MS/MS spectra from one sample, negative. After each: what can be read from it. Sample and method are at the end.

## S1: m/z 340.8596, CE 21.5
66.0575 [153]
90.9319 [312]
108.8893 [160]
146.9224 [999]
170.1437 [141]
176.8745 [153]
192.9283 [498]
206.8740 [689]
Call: Likely inorganic or metal-containing ion. Confidence 0.80. The spectrum may be mixed. RT = 2.9 min

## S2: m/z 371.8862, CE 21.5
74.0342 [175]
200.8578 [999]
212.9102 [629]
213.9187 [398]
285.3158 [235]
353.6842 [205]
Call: Likely inorganic or metal-containing ion. This scan alone may not settle the call. Confidence 0.78. RT = 2.9 min

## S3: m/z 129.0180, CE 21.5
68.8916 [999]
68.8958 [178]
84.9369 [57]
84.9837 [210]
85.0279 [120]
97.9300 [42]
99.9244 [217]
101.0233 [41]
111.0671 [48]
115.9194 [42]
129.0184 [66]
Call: Likely inorganic or metal-containing ion. Confidence 0.65. The spectrum may be mixed. RT = 2.9 min

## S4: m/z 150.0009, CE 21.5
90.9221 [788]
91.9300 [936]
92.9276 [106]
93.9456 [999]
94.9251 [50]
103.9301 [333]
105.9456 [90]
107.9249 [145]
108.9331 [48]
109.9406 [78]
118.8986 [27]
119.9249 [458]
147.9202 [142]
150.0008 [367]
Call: Likely inorganic or metal-containing ion. Confidence 0.80. The spectrum may be mixed. RT = 2.9 min

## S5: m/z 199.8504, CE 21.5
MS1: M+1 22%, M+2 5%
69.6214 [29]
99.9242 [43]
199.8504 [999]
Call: Likely inorganic or metal-containing ion. This scan alone may not settle the call. Confidence 0.78. RT = 2.9 min

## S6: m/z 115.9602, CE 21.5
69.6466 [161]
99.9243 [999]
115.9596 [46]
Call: Likely inorganic or metal-containing ion. This scan alone may not settle the call. Confidence 0.76. The spectrum may be mixed. RT = 2.9 min

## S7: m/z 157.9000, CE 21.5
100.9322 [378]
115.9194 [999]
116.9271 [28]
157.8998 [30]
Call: Likely inorganic or metal-containing ion. Confidence 0.80. RT = 3.0 min

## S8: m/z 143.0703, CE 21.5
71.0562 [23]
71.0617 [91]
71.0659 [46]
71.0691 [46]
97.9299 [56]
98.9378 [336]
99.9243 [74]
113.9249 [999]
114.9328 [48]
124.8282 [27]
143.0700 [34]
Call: Likely inorganic or metal-containing ion. Confidence 0.80. The spectrum may be mixed. RT = 3.0 min

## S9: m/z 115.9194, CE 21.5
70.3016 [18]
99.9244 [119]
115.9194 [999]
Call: Likely inorganic or metal-containing ion. This scan alone may not settle the call. Confidence 0.78. RT = 3.0 min

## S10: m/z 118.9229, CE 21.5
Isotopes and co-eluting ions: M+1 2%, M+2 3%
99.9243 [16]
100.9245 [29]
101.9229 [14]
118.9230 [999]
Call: Likely inorganic or metal-containing ion. Confidence 0.80. RT = 3.0 min

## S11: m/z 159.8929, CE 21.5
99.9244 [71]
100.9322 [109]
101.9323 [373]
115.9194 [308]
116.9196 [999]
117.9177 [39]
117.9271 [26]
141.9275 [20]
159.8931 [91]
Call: Likely inorganic or metal-containing ion. Confidence 0.80. The spectrum may be mixed. RT = 3.0 min

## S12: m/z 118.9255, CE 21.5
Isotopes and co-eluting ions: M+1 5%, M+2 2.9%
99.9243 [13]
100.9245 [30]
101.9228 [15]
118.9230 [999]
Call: Likely inorganic or metal-containing ion. Confidence 0.80. RT = 3.0 min

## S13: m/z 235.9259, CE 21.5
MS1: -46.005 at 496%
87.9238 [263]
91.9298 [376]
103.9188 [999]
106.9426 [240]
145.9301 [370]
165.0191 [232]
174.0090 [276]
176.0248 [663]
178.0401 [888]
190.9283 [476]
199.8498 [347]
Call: Likely inorganic or metal-containing ion. Confidence 0.80. RT = 3.0 min

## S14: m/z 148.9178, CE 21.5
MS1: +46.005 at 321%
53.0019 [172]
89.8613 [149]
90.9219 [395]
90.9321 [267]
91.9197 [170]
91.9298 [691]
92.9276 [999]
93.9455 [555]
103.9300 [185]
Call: Likely inorganic or metal-containing ion. Confidence 0.80. RT = 3.0 min

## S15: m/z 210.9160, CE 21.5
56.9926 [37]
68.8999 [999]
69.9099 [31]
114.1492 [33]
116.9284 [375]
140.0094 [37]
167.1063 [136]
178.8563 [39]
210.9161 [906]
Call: Likely inorganic or metal-containing ion. Confidence 0.80. RT = 3.0 min

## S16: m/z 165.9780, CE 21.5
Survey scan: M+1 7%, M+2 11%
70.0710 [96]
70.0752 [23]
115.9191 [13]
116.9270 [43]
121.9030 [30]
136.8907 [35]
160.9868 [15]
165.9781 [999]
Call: Likely inorganic or metal-containing ion. Confidence 0.80. RT = 3.0 min

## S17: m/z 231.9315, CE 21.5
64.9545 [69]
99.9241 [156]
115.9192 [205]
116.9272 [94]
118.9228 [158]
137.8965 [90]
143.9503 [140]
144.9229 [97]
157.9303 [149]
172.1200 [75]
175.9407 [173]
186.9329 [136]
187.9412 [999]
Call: Likely inorganic or metal-containing ion. Confidence 0.80. RT = 3.0 min

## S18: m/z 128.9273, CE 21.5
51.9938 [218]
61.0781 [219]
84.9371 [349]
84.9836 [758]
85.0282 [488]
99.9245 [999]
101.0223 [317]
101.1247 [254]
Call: Likely inorganic or metal-containing ion. Confidence 0.80. The spectrum may be mixed. RT = 3.0 min

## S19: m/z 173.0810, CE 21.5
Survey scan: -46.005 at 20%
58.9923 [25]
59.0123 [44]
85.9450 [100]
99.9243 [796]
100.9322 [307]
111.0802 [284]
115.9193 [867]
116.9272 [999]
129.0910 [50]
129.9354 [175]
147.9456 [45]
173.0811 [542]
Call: Likely inorganic or metal-containing ion. Confidence 0.80. RT = 3.1 min

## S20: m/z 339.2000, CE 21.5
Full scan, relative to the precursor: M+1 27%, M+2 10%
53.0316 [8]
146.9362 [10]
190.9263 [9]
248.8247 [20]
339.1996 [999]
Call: Tentative composition C19H31O3S-. This scan alone may not settle the call. RT = 3.1 min

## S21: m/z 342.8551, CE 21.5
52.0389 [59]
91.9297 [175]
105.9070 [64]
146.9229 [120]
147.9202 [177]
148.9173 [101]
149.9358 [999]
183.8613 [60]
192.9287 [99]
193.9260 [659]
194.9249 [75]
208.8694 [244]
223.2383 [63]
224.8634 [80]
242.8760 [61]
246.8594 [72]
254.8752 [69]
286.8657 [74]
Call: Likely inorganic or metal-containing ion. Confidence 0.80. RT = 3.1 min

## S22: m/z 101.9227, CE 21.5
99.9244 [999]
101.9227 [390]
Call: Likely inorganic or metal-containing ion. This scan alone may not settle the call. Confidence 0.78. The spectrum may be mixed. RT = 3.1 min

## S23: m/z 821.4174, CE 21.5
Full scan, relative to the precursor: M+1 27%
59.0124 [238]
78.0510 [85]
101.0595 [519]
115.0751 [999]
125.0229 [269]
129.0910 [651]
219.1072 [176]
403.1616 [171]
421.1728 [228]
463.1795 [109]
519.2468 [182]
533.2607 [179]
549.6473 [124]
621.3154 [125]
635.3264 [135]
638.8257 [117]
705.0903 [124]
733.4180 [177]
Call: Tentative composition C39H65O18-. RT = 3.1 min

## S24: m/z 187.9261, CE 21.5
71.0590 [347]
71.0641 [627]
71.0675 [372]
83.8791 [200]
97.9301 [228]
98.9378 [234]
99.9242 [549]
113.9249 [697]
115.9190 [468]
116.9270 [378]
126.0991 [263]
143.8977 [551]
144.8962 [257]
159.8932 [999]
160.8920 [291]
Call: Likely inorganic or metal-containing ion. Confidence 0.80. RT = 3.1 min

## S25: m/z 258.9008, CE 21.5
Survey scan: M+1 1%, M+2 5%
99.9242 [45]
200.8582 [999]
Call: Likely inorganic or metal-containing ion. This scan alone may not settle the call. Confidence 0.78. RT = 3.1 min

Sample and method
Organism or sample type: Solanum lycopersicum
Instrument: Thermo Q Exactive Plus Orbitrap
Sample: material: roots; extract: isopropanol/chloroform/methanol lipid extraction; treatment: control (no waterlogging); method: C30 reversed phase, negative mode; strain: Moneymaker; chromatography: Reversed phase; Thermo Accucore C30 (150 x 2.1mm,2.6um)
Data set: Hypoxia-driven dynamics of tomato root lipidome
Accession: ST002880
